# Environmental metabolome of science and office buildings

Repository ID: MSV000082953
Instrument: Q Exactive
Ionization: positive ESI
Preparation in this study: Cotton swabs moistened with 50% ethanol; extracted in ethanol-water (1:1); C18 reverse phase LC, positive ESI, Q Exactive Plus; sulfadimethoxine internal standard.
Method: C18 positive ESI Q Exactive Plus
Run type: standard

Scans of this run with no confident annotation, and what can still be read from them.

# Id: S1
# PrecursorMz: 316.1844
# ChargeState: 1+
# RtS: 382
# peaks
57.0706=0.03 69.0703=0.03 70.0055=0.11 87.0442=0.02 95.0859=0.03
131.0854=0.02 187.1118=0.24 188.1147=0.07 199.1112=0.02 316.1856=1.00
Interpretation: Low-mass fragments fit 131.0854 C10H11+, 95.0859 C7H11+, 87.0442 C4H7O2+, 69.0703 C5H9+, 57.0706 C4H9+.

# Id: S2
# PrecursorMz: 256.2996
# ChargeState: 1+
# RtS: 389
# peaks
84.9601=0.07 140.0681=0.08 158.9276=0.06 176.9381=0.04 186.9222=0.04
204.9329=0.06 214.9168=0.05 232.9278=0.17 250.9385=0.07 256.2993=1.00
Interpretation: Composition C17H38N+; not identified further. A better scan would help confirm this.

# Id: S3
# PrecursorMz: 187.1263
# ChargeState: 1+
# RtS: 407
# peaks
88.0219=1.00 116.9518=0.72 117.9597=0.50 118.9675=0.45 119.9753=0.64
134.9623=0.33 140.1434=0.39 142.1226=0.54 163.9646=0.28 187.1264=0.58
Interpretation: Best ion formula, uncertain: C9H19N2S+. The call may need more than this one scan. Much of the strong signal is not assigned to this ion.

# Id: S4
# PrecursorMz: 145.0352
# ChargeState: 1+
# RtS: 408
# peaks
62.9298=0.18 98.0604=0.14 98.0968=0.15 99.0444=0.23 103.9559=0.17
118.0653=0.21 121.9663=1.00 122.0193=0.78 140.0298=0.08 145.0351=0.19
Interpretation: No confident match or formula.

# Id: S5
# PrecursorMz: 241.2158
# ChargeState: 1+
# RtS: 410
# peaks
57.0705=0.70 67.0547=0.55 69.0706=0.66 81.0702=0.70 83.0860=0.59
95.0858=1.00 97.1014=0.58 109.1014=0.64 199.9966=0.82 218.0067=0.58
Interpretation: Ion C15H29O2+, likely [M+H]+ of C15H28O2; structure open.
Fragment ions: 109.1014 C8H13+; 97.1014 C7H13+; 95.0858 C7H11+; 83.0860 C6H11+; 81.0702 C6H9+; 69.0706 C5H9+; 67.0547 C5H7+; 57.0705 C4H9+

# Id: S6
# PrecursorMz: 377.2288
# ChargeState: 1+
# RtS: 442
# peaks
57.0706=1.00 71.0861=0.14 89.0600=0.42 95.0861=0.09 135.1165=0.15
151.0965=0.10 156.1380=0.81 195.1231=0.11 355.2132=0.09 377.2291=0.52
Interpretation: Low-mass fragments fit 135.1165 C10H15+, 95.0861 C7H11+, 89.0600 C4H9O2+, 71.0861 C5H11+, 57.0706 C4H9+. Possible markers: 89.0600 (polyethylene glycol unit). Formula candidates: C17H33N2O7+ (score 0.15, explains 82%).

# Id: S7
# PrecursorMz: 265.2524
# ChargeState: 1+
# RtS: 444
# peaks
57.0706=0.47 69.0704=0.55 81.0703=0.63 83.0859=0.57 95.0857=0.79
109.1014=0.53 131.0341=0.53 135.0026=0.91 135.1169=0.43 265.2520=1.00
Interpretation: Composition C18H33O+; not identified further. Class: Fatty Acyls.
Fragment ions: 265.2520 C18H33O+ (precursor); 135.1169 C10H15+; 109.1014 C8H13+; 95.0857 C7H11+; 83.0859 C6H11+; 81.0703 C6H9+; 69.0704 C5H9+; 57.0706 C4H9+

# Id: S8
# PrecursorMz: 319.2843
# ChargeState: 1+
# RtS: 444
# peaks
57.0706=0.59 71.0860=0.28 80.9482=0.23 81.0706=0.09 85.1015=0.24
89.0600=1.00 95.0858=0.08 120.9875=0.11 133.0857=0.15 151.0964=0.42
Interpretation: [M+H]+ of C18H38O4; probably Triethylene Glycol Monododecyl Ether, CCCCCCCCCCCCOCCOCCOCCO or a near isomer. Class: Organooxygen compounds.
Fragment ions: 151.0964 C6H15O4+; 95.0858 C7H11+; 85.1015 C6H13+; 81.0706 C6H9+; 71.0860 C5H11+; 57.0706 C4H9+
Structure candidates for C18H38O4 [M+H]+, most likely first: Triethylene Glycol Monododecyl Ether, CCCCCCCCCCCCOCCOCCOCCO: 0.75; something else: 0.25

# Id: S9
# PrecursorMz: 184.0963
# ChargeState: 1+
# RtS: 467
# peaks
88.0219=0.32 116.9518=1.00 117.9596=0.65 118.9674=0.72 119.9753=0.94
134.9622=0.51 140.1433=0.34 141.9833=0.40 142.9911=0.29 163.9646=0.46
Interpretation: No confident match or formula.

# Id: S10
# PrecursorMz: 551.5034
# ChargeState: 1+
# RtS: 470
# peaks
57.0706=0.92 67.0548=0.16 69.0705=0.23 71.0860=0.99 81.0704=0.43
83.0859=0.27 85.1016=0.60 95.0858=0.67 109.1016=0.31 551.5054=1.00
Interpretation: Best ion formula, uncertain: C35H67O4+.
Fragment ions: 551.5054 C35H67O4+ (precursor); 109.1016 C8H13+; 95.0858 C7H11+; 85.1016 C6H13+; 83.0859 C6H11+; 81.0704 C6H9+; 71.0860 C5H11+; 69.0705 C5H9+; 67.0548 C5H7+; 57.0706 C4H9+

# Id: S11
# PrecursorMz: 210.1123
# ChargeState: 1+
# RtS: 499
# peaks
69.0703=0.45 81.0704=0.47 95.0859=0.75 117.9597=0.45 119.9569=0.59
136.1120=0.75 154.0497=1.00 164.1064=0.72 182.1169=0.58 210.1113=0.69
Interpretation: Neutral losses: CO to 182.1169, CH2O2 to 164.1064, C4H8 to 154.0497, C2H2O3 to 136.1120. Formula candidates: C11H16NO3+ (score 0.90, explains 69%). If right, neutral C11H15NO3, [M+H]+. Under C11H16NO3+: fragment formulas: 182.1169 C10H16NO2+, 164.1064 C10H14NO+, 154.0497 C7H8NO3+, 136.1120 C9H14N+, 95.0859 C7H11+, 81.0704 C6H9+, 69.0703 C5H9+.

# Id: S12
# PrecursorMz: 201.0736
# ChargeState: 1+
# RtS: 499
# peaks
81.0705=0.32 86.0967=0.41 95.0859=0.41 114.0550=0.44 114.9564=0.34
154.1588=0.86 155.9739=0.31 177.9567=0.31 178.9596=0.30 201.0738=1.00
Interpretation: Unassigned.

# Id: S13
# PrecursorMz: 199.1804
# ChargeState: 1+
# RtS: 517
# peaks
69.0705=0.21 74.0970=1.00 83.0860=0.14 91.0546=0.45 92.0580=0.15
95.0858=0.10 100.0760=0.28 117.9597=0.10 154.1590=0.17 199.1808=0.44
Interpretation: Best ion formula, uncertain: C11H23N2O+.
Fragment ions: 199.1808 C11H23N2O+ (precursor); 154.1590 C10H20N+ loss of CH3NO; 100.0760 C5H10NO+ loss of C6H13N; 95.0858 C7H11+; 91.0546 C7H7+; 83.0860 C6H11+; 74.0970 C4H12N+; 69.0705 C5H9+

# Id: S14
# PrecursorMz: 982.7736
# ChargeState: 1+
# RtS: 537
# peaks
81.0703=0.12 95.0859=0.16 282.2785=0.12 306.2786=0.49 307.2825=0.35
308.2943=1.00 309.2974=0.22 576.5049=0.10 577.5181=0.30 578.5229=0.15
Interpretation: Low-mass fragments fit 95.0859 C7H11+, 81.0703 C6H9+.

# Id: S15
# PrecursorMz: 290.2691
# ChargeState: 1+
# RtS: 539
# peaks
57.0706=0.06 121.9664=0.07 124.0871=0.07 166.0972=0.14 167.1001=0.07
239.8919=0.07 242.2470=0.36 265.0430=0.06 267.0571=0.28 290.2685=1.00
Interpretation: Best ion formula, uncertain: C16H36NO3+.

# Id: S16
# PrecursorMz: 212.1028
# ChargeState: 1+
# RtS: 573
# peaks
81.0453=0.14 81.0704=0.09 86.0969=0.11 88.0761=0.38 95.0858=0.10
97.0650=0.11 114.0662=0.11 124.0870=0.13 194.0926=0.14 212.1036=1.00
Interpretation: Best ion formula, uncertain: C9H14N3O3+. The call may need more than this one scan.
Fragment ions: 212.1036 C9H14N3O3+ (precursor); 194.0926 C9H12N3O2+ loss of H2O; 124.0870 C6H10N3+ loss of C3H4O3; 114.0662 C4H8N3O+ loss of C5H6O2; 97.0650 C6H9O+; 95.0858 C7H11+; 88.0761 C4H10NO+; 86.0969 C5H12N+; 81.0704 C6H9+; 81.0453 C4H5N2+

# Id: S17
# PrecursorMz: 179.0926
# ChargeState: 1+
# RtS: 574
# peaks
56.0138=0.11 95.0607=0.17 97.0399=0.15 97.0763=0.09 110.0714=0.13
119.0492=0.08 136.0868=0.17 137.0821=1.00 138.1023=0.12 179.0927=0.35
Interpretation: Ion C8H11N4O+, likely [M+H]+ of C8H10N4O; structure open.
Fragment ions: 179.0927 C8H11N4O+ (precursor); 137.0821 C6H9N4+ loss of C2H2O; 136.0868 C7H10N3+ loss of HNCO; 110.0714 C5H8N3+ loss of C3H3NO; 97.0763 C5H9N2+ loss of C3H2N2O; 97.0399 C4H5N2O+ loss of C4H6N2; 95.0607 C5H7N2+ loss of C3H4N2O; 56.0138 C2H2NO+

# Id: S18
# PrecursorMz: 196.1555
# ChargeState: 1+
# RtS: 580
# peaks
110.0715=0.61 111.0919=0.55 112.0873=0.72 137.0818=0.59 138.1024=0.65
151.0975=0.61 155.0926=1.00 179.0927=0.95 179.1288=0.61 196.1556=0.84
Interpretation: Best ion formula, uncertain: C9H18N5+.
Fragment ions: 196.1556 C9H18N5+ (precursor); 179.1288 C9H15N4+ loss of NH3; 151.0975 C7H11N4+ loss of C2H7N; 138.1024 C7H12N3+ loss of C2H6N2; 137.0818 C6H9N4+ loss of C3H9N; 112.0873 C5H10N3+ loss of C4H8N2; 111.0919 C6H11N2+ loss of C3H7N3; 110.0715 C5H8N3+ loss of C4H10N2

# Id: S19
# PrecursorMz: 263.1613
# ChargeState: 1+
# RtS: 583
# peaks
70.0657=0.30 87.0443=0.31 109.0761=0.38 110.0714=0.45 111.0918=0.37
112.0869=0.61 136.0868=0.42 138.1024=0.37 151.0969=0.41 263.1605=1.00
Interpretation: Formula candidates: C12H19N6O+ (score 0.71, explains 76%). Under C12H19N6O+: fragments: 138.1024 C7H12N3+, 136.0868 C7H10N3+, 112.0869 C5H10N3+, 111.0918 C6H11N2+, 110.0714 C5H8N3+, 109.0761 C6H9N2+, 70.0657 C4H8N+.

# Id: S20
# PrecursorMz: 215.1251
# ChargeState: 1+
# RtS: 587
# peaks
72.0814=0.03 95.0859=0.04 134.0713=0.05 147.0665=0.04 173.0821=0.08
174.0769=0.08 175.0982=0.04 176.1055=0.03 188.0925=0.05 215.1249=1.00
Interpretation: Low-mass fragments fit 134.0713 C7H8N3+.

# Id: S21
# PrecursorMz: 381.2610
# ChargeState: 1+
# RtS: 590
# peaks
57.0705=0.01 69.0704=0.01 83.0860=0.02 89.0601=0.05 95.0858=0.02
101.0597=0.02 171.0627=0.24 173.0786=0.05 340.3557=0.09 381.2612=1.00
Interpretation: Best ion formula, uncertain: C20H38NaO5+.
Fragment ions: 381.2612 C20H38NaO5+ (precursor); 173.0786 C6H14NaO4+; 171.0627 C6H12NaO4+; 101.0597 C5H9O2+; 95.0858 C7H11+; 83.0860 C6H11+; 69.0704 C5H9+; 57.0705 C4H9+

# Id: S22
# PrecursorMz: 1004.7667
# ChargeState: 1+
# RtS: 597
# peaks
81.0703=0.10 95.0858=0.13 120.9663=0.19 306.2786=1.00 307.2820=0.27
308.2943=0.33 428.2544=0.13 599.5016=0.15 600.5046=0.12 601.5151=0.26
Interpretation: Ion C59H107NO9P+, likely [M+H]+ of C59H106NO9P; structure open. Class: Glycerophospholipids.
Fragment ions: 308.2943 C20H38NO+; 306.2786 C20H36NO+; 95.0858 C7H11+; 81.0703 C6H9+
Structure candidates for C59H106NO9P [M+H]+, most likely first: CCCCCC=CCC=CCCCCCCCC(=O)NCCOP(=O)(O)OCC(COC(=O)CCCCCCCC=CCCCCCCCC)OC(=O)CCCCCCCC=CCC=CCCCCC: 0.30; something else: 0.70

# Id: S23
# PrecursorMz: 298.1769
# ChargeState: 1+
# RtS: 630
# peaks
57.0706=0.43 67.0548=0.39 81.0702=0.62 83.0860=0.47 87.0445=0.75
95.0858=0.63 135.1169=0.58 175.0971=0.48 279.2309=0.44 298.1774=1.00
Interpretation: Low-mass fragments fit 135.1169 C10H15+, 95.0858 C7H11+, 87.0445 C4H7O2+, 83.0860 C6H11+, 81.0702 C6H9+, 67.0548 C5H7+, 57.0706 C4H9+. Formula candidates: C14H24N3O4+ (score 0.26, explains 81%).

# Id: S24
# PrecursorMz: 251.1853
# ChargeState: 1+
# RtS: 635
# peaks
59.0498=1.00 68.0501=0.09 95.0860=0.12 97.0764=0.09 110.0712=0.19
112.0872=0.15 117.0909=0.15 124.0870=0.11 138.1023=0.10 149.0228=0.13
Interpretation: Ion C12H27O5+, likely [M+H]+ of C12H26O5; structure open. Class: Organooxygen compounds.
Fragment ions: 117.0909 C6H13O2+; 95.0860 C7H11+; 59.0498 C3H7O+
Structure candidates for C12H26O5 [M+H]+, most likely first: Tetrapropylene glycol, CC(O)COC(C)COC(C)COC(C)CO: 0.31; 3-[3-[3-(3-hydroxypropoxy)propoxy]propoxy]propan-1-ol, OCCCOCCCOCCCOCCCO: 0.12; something else: 0.57

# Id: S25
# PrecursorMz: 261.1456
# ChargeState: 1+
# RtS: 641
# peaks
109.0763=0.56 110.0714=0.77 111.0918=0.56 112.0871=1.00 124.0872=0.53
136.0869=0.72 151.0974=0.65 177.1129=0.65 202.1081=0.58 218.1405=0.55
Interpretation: Best ion formula, uncertain: C12H17N6O+. Another ion of the same compound would help confirm this.
Fragment ions: 218.1405 C11H16N5+ loss of HNCO; 202.1081 C10H12N5+ loss of C2H5NO; 151.0974 C7H11N4+; 136.0869 C7H10N3+; 124.0872 C6H10N3+; 112.0871 C5H10N3+; 111.0918 C6H11N2+; 110.0714 C5H8N3+; 109.0763 C6H9N2+

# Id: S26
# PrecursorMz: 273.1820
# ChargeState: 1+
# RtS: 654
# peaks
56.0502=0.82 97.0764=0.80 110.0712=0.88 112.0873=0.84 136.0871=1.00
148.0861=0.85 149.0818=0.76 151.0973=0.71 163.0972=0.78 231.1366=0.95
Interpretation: Neutral losses: C3H6 to 231.1366. Low-mass fragments fit 136.0871 C7H10N3+, 112.0873 C5H10N3+, 110.0712 C5H8N3+, 97.0764 C5H9N2+. Possible markers: 110.0712 (histidine immonium).

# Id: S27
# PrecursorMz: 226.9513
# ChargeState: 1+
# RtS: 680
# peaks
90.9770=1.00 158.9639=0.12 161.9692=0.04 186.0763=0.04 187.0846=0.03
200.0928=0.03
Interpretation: Likely inorganic or metal-containing ion.

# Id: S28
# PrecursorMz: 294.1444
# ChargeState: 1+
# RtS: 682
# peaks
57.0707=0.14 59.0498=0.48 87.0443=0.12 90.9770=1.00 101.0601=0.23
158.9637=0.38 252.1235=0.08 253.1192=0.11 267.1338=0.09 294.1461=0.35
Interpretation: Low-mass fragments fit 101.0601 C5H9O2+, 87.0443 C4H7O2+, 59.0498 C3H7O+.

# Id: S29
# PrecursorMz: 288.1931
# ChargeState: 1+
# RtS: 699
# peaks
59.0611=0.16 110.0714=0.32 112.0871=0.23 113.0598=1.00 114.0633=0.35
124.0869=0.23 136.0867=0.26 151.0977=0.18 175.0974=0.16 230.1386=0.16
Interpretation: Best ion formula, uncertain: C14H22N7+. Another ion of the same compound would help confirm this.
Fragment ions: 175.0974 C9H11N4+; 151.0977 C7H11N4+; 136.0867 C7H10N3+; 124.0869 C6H10N3+; 112.0871 C5H10N3+; 110.0714 C5H8N3+; 59.0611 C2H7N2+

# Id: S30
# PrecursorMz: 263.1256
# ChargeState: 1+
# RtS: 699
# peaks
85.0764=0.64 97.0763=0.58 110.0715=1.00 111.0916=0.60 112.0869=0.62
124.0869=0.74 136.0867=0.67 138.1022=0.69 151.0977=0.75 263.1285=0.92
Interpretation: Low-mass fragments fit 151.0977 C7H11N4+, 138.1022 C7H12N3+, 136.0867 C7H10N3+, 124.0869 C6H10N3+, 112.0869 C5H10N3+, 111.0916 C6H11N2+, 110.0715 C5H8N3+, 97.0763 C5H9N2+, 85.0764 C4H9N2+. Possible markers: 110.0715 (histidine immonium). Formula candidates: C11H15N6O2+ (score 0.09, explains 87%).
